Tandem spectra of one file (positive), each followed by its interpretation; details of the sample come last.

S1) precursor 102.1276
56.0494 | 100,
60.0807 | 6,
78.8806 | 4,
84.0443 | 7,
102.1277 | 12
Composition C6H16N+; not identified further. The spectrum may be mixed. tR 18.8 min. Collision energy 50.

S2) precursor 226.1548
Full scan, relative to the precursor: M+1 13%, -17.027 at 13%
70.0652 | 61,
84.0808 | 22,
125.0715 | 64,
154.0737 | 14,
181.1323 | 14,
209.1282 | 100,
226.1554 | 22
C11H20N3O2+; most likely C11H19N3O2 as [M+H]+. No structure assigned. Class: Carboxylic acids and derivatives. (p = 0.83). tR 18.8 min. Collision energy 50.
Structure candidates for C11H19N3O2 [M+H]+, most likely first: NCCCCC1NC(=O)C2CCCN2C1=O, p=0.30; none of these, p=0.70
Peaks: 70.0652: C4H8N+; 84.0808: C5H10N+; 125.0715: C6H9N2O+; 154.0737: C7H10N2O2+•; 209.1282: C11H17N2O2+ loss of NH3; 226.1554: precursor

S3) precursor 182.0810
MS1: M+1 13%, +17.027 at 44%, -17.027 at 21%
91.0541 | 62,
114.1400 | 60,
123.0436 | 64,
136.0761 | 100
C9H12NO3+; most likely C9H11NO3 as [M+H]+. No structure assigned. (p = 0.86). tR 18.8 min. Collision energy 50.
Structure candidates for C9H11NO3 [M+H]+, most likely first: 3-Hydroxyphenylalanine, NC(Cc1cccc(O)c1)C(=O)O, p=0.37; Tyrosine, NC(Cc1ccc(O)cc1)C(=O)O, p=0.10; none of these, p=0.53
Peaks: 91.0541: C7H7+ loss of C2H5NO3; 123.0436: C7H7O2+ loss of C2H5NO; 136.0761: C8H10NO+ loss of CH2O2

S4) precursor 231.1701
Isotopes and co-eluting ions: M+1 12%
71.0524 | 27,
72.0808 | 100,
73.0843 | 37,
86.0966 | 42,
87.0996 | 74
[M+H]+ of C11H22N2O3; a weak lead is ValylIsoleucine, CCC(C)C(NC(=O)C(N)C(C)C)C(=O)O or something close to it. (p = 0.56). tR 18.8 min. Collision energy 50.
Structure candidates for C11H22N2O3 [M+H]+, most likely first: ValylIsoleucine, CCC(C)C(NC(=O)C(N)C(C)C)C(=O)O, p=0.29; Valylleucine, CC(C)CC(NC(=O)C(N)C(C)C)C(=O)O, p=0.16; none of these, p=0.55
Peaks: 72.0808: C4H10N+; 86.0966: C5H12N+

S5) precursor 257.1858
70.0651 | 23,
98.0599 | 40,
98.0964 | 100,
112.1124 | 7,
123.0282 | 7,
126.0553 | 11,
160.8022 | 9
Best ion formula, uncertain: C13H25N2O3+. (p = 0.83) The spectrum may be mixed. tR 18.8 min. Collision energy 50.
Peaks: 70.0651: C4H8N+; 98.0599: C5H8NO+; 98.0964: C6H12N+; 112.1124: C7H14N+; 126.0553: C6H8NO2+

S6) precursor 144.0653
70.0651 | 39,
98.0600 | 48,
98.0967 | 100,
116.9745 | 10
Composition C6H10NO3+; not identified further. The spectrum may be mixed. tR 18.8 min. Collision energy 50.

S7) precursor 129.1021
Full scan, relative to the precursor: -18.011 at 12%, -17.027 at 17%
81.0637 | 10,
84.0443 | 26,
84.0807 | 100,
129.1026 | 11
C6H13N2O+; most likely C6H12N2O as [M+H]+. No structure assigned. Class: Carboxylic acids and derivatives. (p = 0.86). tR 18.8 min. Collision energy 50.
Structure candidates for C6H12N2O [M+H]+, most likely first: NC1CCCCNC1=O, p=0.18; none of these, p=0.82
Peaks: 84.0443: C4H6NO+ loss of C2H7N; 84.0807: C5H10N+ loss of CH3NO; 129.1026: precursor

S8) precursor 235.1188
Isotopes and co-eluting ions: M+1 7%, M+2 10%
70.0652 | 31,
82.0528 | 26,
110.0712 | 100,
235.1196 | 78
Likely Cyclo(his-pro), O=C1C(Cc2cnc[nH]2)N=C(O)C2CCCN12 (C11H14N4O2, [M+H]+). Class: Carboxylic acids and derivatives. (p = 0.85). tR 18.8 min. Collision energy 50.
Structure candidates for C11H14N4O2 [M+H]+, most likely first: Cyclo(his-pro), O=C1C(Cc2cnc[nH]2)N=C(O)C2CCCN12, p=0.85; none of these, p=0.15
Peaks: 70.0652: C4H8N+ pyrrolinium (proline/pyrrolidine immonium); 110.0712: C5H8N3+ histidine immonium; 235.1196: precursor

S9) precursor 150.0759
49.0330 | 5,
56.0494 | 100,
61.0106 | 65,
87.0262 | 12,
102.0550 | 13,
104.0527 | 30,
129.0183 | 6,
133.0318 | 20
C5H12NO4+; most likely C5H11NO4 as [M+H]+. No structure assigned. Much of the strong signal is not assigned to this ion. The spectrum may be mixed. tR 18.8 min. Collision energy 50.

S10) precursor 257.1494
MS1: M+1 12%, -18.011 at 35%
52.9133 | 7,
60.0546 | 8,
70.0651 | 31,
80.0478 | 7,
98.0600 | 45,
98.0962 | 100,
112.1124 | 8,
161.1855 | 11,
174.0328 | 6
C12H21N2O4+; most likely C12H20N2O4 as [M+H]+. No structure assigned. Class: Carboxylic acids and derivatives. (p = 0.73). tR 18.8 min. Collision energy 50.
Structure candidates for C12H20N2O4 [M+H]+, most likely first: CCC(C)C(NC(=O)CN1CCCC1=O)C(=O)O, p=0.10; CC(C)CC(NC(=O)C1CCCN1C=O)C(=O)O (in silico), p=0.06; CCC(C)C(NC(=O)C1CCCN1C=O)C(=O)O (in silico), p=0.05; CC(C)CC(NC(=O)CN1CCCC1=O)C(=O)O, p=0.03; none of these, p=0.76
Peaks: 70.0651: C4H8N+; 98.0600: C5H8NO+; 98.0962: C6H12N+; 112.1124: C7H14N+

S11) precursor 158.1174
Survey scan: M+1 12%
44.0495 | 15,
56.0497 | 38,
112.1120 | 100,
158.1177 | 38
C8H16NO2+; most likely C8H15NO2 as [M+H]+. No structure assigned. Class: Carboxylic acids and derivatives. (p = 0.73). tR 18.8 min. Collision energy 50.
Peaks: 44.0495: C2H6N+; 56.0497: C3H6N+; 112.1120: C7H14N+ loss of CH2O2; 158.1177: precursor

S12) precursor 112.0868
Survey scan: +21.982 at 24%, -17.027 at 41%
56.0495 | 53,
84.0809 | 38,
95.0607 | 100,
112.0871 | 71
C5H10N3+; most likely C5H9N3 as [M+H]+. No structure assigned. (p = 0.84). tR 18.8 min. Collision energy 50.
Structure candidates for C5H9N3 [M+H]+, most likely first: Betazole, NCCc1ccn[nH]1, p=0.14; none of these, p=0.86
Peaks: 56.0495: C3H6N+ loss of C2H4N2; 95.0607: C5H7N2+ loss of NH3; 112.0871: precursor

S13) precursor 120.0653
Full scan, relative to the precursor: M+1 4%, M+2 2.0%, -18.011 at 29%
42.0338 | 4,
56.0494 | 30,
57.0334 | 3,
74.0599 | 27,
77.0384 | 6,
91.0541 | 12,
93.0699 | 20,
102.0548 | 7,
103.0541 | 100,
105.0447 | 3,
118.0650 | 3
Composition C4H10NO3+; not identified further. tR 18.8 min. Collision energy 50.

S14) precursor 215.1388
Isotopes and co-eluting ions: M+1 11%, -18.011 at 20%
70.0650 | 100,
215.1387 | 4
Best ion formula, uncertain: C10H19N2O3+. Class: Carboxylic acids and derivatives. (p = 0.90). tR 18.8 min. Collision energy 50.
Structure candidates for C10H18N2O3 [M+H]+, most likely first: H-Pro-Val-OH, CC(C)C(NC(=O)C1CCCN1)C(=O)O, p=0.10; none of these, p=0.90
Peaks: 70.0650: C4H8N+; 215.1387: precursor

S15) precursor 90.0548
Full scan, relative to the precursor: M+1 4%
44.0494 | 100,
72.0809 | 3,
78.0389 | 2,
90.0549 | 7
C3H8NO2+; most likely C3H7NO2 as [M+H]+. No structure assigned. (p = 0.76). tR 18.8 min. Collision energy 50.
Structure candidates for C3H7NO2 [M+H]+, most likely first: Alanine, CC(N)C(=O)O, p=0.34; none of these, p=0.66
Peaks: 44.0494: C2H6N+ loss of CH2O2; 90.0549: precursor

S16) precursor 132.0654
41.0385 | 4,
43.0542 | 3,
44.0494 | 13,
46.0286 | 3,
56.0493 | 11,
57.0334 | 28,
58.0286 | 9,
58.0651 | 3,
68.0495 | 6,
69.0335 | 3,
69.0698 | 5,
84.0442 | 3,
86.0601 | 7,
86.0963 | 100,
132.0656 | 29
Composition C5H10NO3+; not identified further. Much of the strong signal is not assigned to this ion. The spectrum may be mixed. tR 18.8 min. Collision energy 50.

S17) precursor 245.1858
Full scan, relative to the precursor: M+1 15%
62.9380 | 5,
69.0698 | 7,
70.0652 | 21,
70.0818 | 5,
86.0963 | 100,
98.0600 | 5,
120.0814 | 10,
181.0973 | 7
[M+H]+ of C12H24N2O3; a weak lead is H-Leu-Ile-OH, CCC(C)C(NC(=O)C(N)CC(C)C)C(=O)O or something close to it. Class: Carboxylic acids and derivatives. (p = 0.57). tR 18.8 min. Collision energy 50.
Peaks: 69.0698: C5H9+; 70.0652: C4H8N+; 86.0963: C5H12N+; 98.0600: C5H8NO+; 120.0814: C8H10N+

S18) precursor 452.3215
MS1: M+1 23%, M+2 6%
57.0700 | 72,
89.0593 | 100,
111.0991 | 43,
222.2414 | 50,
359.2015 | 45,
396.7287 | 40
Composition C22H46NO8+; not identified further. This scan alone may not settle the call. Much of the strong signal is not assigned to this ion. tR 18.8 min. Collision energy 50.

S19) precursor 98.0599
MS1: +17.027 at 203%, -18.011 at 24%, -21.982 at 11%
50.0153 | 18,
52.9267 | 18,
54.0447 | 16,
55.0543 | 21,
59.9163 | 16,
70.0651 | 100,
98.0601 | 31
Composition C5H8NO+; not identified further. (p = 0.99). tR 18.8 min. Collision energy 50.
Structure candidates for C5H9NO2 [M+H-H2O]+, most likely first: Proline, O=C(O)C1CCCN1, p=0.30; none of these, p=0.70
Peaks: 50.0153: C4H2+•; 55.0543: C4H7+ loss of HNCO; 70.0651: C4H8N+ loss of CO; 98.0601: precursor

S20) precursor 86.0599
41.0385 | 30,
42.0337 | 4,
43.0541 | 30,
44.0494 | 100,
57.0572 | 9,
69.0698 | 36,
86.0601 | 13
C4H8NO+; most likely C4H7NO as [M+H]+. No structure assigned. (p = 0.89) The spectrum may be mixed. tR 18.8 min. Collision energy 50.
Structure candidates for C4H7NO [M+H]+, most likely first: pyrrolidin-3-one, O=C1CCNC1, p=0.10; 2-methylazetidin-3-one, CC1NCC1=O, p=0.03; none of these, p=0.87
Peaks: 41.0385: C3H5+ loss of CH3NO; 43.0541: C3H7+ loss of HNCO; 44.0494: C2H6N+ loss of C2H2O; 86.0601: precursor

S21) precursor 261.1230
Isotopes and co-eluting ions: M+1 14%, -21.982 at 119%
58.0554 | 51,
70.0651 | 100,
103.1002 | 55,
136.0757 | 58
[M+H]+ of C14H16N2O3; a weak lead is cyclo(tyrosyl-prolyl), O=C1NC(Cc2ccc(O)cc2)C(=O)N2CCCC12 or something close to it. Class: Carboxylic acids and derivatives. (p = 0.53). tR 18.9 min. Collision energy 50.
Structure candidates for C14H16N2O3 [M+H]+, most likely first: cyclo(tyrosyl-prolyl), O=C1NC(Cc2ccc(O)cc2)C(=O)N2CCCC12, p=0.37; none of these, p=0.63
Peaks: 70.0651: C4H8N+; 136.0757: C8H10NO+

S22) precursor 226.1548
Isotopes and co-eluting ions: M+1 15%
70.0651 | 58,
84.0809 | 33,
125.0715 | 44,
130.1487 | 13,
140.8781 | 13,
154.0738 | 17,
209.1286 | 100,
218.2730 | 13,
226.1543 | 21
C11H20N3O2+; most likely C11H19N3O2 as [M+H]+. No structure assigned. Class: Carboxylic acids and derivatives. (p = 0.81). tR 18.9 min. Collision energy 50.
Structure candidates for C11H19N3O2 [M+H]+, most likely first: NCCCCC1NC(=O)C2CCCN2C1=O, p=0.30; none of these, p=0.70
Peaks: 70.0651: C4H8N+; 84.0809: C5H10N+; 125.0715: C6H9N2O+; 154.0738: C7H10N2O2+•; 209.1286: C11H17N2O2+ loss of NH3; 226.1543: precursor

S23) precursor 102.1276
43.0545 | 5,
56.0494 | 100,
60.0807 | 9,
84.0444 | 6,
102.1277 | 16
Composition C6H16N+; not identified further. The spectrum may be mixed. tR 18.9 min. Collision energy 50.

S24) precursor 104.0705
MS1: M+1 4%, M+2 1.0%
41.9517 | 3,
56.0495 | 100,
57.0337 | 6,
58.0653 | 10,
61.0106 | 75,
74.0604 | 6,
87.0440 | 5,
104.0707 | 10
C4H10NO2+; most likely C4H9NO2 as [M+H]+. No structure assigned. (p = 0.86). tR 18.9 min. Collision energy 50.
Structure candidates for C4H9NO2 [M+H]+, most likely first: (3-aminooxetan-3-yl)methanol, NC1(CO)COC1, p=0.11; none of these, p=0.89
Peaks: 56.0495: C3H6N+ loss of CH4O2; 57.0337: C3H5O+ loss of CH5NO; 58.0653: C3H8N+ loss of CH2O2; 74.0604: C3H8NO+ loss of CH2O; 87.0440: C4H7O2+ loss of NH3; 104.0707: precursor

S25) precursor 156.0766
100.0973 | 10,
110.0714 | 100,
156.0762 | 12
Likely histidine, NC(Cc1c[nH]cn1)C(=O)O (C6H9N3O2, [M+H]+). Class: Carboxylic acids and derivatives. This scan alone may not settle the call. (p = 0.88). tR 18.9 min. Collision energy 50.
Structure candidates for C6H9N3O2 [M+H]+, most likely first: histidine, NC(Cc1c[nH]cn1)C(=O)O, p=0.88; none of these, p=0.12
Peaks: 110.0714: C5H8N3+ histidine immonium; 156.0762: precursor

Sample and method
Source: Escherichia coli
Instrument: Thermo Orbitrap Exploris 240
Strain: clinical isolate
Material: culture supernatant
Dose: 4x MIC
Time: 4 h
Data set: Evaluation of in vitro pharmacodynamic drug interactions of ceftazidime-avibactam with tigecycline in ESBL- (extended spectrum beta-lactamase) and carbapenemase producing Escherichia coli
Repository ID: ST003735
